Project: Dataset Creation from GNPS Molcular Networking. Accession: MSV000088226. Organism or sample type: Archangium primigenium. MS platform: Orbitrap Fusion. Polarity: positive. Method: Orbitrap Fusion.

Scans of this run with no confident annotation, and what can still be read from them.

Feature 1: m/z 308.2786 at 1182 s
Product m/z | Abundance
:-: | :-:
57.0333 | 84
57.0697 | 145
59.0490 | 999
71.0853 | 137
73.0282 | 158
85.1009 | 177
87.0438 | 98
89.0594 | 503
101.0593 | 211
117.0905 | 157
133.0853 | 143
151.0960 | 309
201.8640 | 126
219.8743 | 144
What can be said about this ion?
[M+NH4]+ of C16H34O4; a weak lead is 2-[2-(2-decoxyethoxy)ethoxy]ethanol, CCCCCCCCCCOCCOCCOCCO or something close to it. Class: Organooxygen compounds. Estimated probability 0.51.
Possible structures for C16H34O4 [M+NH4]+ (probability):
- 2-[2-(2-decoxyethoxy)ethoxy]ethanol, CCCCCCCCCCOCCOCCOCCO, p=0.14
- none of these, p=0.86
Assigned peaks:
- m/z 57.0333 C3H5O+
- m/z 57.0697 C4H9+
- m/z 59.0490 C3H7O+
- m/z 71.0853 C5H11+
- m/z 73.0282 C3H5O2+
- m/z 85.1009 C6H13+
- m/z 87.0438 C4H7O2+
- m/z 101.0593 C5H9O2+
- m/z 117.0905 C6H13O2+
- m/z 151.0960 C6H15O4+

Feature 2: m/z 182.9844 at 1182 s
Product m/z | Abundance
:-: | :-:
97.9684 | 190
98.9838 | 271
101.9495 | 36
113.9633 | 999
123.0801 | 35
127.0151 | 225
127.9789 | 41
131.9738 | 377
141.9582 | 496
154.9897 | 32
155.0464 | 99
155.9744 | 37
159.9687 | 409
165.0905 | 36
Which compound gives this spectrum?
Reads as iron adduct ion (FeC5H7N2O2+). Estimated probability 0.93.

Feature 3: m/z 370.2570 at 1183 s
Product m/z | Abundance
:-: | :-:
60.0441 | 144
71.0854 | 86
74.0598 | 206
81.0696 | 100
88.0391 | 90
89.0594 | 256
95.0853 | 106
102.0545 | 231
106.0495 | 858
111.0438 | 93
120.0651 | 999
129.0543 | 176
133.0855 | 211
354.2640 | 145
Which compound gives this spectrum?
Ion C20H36NO5+, likely [M+H]+ of C20H35NO5; structure open. Class: Carboxylic acids and derivatives. Estimated probability 0.85.
Assigned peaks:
- m/z 60.0441 C2H6NO+
- m/z 71.0854 C5H11+
- m/z 74.0598 C3H8NO+
- m/z 81.0696 C6H9+
- m/z 88.0391 C3H6NO2+
- m/z 95.0853 C7H11+
- m/z 102.0545 C4H8NO2+
- m/z 106.0495 C3H8NO3+
- m/z 111.0438 C6H7O2+
- m/z 120.0651 C4H10NO3+
- m/z 129.0543 C6H9O3+

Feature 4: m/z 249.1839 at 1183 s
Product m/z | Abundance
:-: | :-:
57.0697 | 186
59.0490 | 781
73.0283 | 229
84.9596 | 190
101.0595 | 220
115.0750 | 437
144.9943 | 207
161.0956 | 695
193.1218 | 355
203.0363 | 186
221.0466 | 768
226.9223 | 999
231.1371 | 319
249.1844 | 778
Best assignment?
Best ion formula, uncertain: C16H25O2+. Estimated probability 0.75.
Assigned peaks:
- m/z 57.0697 C4H9+
- m/z 59.0490 C3H7O+
- m/z 73.0283 C3H5O2+
- m/z 101.0595 C5H9O2+
- m/z 115.0750 C6H11O2+
- m/z 161.0956 C11H13O+ (loss of C5H12O)
- m/z 193.1218 C12H17O2+ (loss of C4H8)
- m/z 249.1844 precursor

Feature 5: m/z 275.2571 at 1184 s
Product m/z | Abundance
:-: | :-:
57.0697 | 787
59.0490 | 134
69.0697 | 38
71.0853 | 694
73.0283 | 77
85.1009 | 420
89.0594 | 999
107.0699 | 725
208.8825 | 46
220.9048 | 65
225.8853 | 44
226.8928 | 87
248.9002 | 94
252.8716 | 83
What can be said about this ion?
Likely 2-(2-dodecoxyethoxy)ethanol, CCCCCCCCCCCCOCCOCCO or a close isomer (C16H34O3, [M+H]+). Class: Organooxygen compounds. Estimated probability 0.77.
Possible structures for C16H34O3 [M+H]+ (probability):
- 2-(2-dodecoxyethoxy)ethanol, CCCCCCCCCCCCOCCOCCO, p=0.77
- none of these, p=0.23
Assigned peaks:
- m/z 57.0697 C4H9+
- m/z 59.0490 C3H7O+
- m/z 71.0853 C5H11+
- m/z 73.0283 C3H5O2+
- m/z 85.1009 C6H13+
- m/z 107.0699 C4H11O3+

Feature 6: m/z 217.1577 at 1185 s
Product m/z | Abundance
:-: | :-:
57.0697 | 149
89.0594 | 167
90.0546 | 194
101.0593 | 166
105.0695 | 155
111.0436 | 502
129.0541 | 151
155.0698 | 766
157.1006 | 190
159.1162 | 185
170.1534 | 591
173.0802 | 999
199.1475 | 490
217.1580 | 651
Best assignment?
Best ion formula, uncertain: C15H21O+. Some main peaks are unassigned, so the spectrum may be mixed.

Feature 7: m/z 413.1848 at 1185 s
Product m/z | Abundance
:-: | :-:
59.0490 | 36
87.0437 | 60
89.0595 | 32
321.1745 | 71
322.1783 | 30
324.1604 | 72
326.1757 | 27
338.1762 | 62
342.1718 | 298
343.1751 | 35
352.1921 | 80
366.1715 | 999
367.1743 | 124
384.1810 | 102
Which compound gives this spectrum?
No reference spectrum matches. Tentative formulas, best first: C26H25N2O3+ 0.41. Fragments with one fitting formula: 87.0437 C4H7O2+.

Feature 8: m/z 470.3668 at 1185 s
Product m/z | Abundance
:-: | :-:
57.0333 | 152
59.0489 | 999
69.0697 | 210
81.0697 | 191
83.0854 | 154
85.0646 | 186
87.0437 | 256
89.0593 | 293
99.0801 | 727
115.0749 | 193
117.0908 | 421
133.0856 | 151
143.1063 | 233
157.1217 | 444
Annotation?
Ion C23H52NO8+, likely [M+NH4]+ of C23H48O8; structure open. Estimated probability 0.88.
Assigned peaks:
- m/z 57.0333 C3H5O+
- m/z 59.0489 C3H7O+
- m/z 69.0697 C5H9+
- m/z 81.0697 C6H9+
- m/z 83.0854 C6H11+
- m/z 85.0646 C5H9O+
- m/z 87.0437 C4H7O2+
- m/z 89.0593 C4H9O2+
- m/z 99.0801 C6H11O+
- m/z 115.0749 C6H11O2+
- m/z 117.0908 C6H13O2+
- m/z 143.1063 C8H15O2+
- m/z 157.1217 C9H17O2+

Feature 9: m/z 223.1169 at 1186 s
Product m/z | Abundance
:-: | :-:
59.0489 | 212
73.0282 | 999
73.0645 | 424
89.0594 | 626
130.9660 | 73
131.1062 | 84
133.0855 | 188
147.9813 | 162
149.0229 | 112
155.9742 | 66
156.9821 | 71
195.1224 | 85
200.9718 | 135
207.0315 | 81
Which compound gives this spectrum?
Tentatively 2-[2-[2-(2-hydroxyethoxy)ethoxy]ethoxy]ethyl formate, O=COCCOCCOCCOCCO (C9H18O6, [M+H]+). Estimated probability 0.50.
Possible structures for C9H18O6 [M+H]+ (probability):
- 2-[2-[2-(2-hydroxyethoxy)ethoxy]ethoxy]ethyl formate, O=COCCOCCOCCOCCO, p=0.50
- none of these, p=0.50
Assigned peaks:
- m/z 59.0489 C3H7O+
- m/z 73.0282 C3H5O2+
- m/z 73.0645 C4H9O+
- m/z 89.0594 C4H9O2+
- m/z 131.1062 C7H15O2+ (loss of C2H4O4)
- m/z 195.1224 C8H19O5+ (loss of CO)

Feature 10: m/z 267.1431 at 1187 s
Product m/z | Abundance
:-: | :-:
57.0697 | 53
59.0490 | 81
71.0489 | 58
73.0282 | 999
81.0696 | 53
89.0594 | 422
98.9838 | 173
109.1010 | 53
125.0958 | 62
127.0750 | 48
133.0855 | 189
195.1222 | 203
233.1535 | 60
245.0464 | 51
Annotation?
Ion C11H23O7+, likely [M+H]+ of C11H22O7; structure open. Estimated probability 0.81.
Assigned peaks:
- m/z 57.0697 C4H9+
- m/z 59.0490 C3H7O+
- m/z 71.0489 C4H7O+
- m/z 73.0282 C3H5O2+
- m/z 81.0696 C6H9+
- m/z 89.0594 C4H9O2+
- m/z 109.1010 C8H13+
- m/z 125.0958 C8H13O+
- m/z 127.0750 C7H11O2+
- m/z 195.1222 C8H19O5+ (loss of C3H4O2)

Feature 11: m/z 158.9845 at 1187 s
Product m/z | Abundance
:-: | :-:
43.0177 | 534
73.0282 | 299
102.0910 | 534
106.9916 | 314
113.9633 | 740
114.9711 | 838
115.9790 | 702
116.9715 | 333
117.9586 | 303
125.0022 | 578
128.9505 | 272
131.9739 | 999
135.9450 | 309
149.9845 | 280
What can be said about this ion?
Reads as iron adduct ion (FeC3H7N2O2+). Estimated probability 0.97.

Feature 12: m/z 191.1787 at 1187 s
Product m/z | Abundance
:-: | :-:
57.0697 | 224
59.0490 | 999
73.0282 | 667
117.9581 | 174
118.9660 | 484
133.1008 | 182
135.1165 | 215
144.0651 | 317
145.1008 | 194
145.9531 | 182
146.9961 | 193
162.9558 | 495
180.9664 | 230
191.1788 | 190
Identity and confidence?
Best ion formula, uncertain: C14H23+. The call may need more than this one scan. Some main peaks are unassigned, so the spectrum may be mixed.

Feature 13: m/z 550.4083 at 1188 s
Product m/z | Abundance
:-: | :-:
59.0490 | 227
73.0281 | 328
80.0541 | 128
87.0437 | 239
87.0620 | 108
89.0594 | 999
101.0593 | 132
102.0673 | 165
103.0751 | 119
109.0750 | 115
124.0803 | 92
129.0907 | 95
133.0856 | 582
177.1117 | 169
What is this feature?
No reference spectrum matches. No confident formula. Fragments with one fitting formula: 129.0907 C7H13O2+, 103.0751 C5H11O2+, 101.0593 C5H9O2+, 89.0594 C4H9O2+, 87.0437 C4H7O2+, 73.0281 C3H5O2+, 59.0490 C3H7O+. Possible markers: 89.0594 (polyethylene glycol unit).

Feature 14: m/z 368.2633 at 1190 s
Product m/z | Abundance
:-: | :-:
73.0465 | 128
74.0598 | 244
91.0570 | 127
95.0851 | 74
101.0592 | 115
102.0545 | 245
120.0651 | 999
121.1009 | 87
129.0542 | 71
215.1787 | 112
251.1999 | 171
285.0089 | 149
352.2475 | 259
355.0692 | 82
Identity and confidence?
Best ion formula, uncertain: C17H38NO7+. This ion alone may not settle the call. Estimated probability 0.80.
Assigned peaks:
- m/z 95.0851 C7H11+
- m/z 101.0592 C5H9O2+
- m/z 121.1009 C9H13+
- m/z 129.0542 C6H9O3+
- m/z 251.1999 C16H27O2+

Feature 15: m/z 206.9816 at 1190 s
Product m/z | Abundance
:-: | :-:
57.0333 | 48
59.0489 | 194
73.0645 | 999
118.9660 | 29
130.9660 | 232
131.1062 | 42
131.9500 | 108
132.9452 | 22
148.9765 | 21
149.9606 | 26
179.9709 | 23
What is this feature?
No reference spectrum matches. No confident formula. Mass differences fit C2H5NO2 to 131.9500.
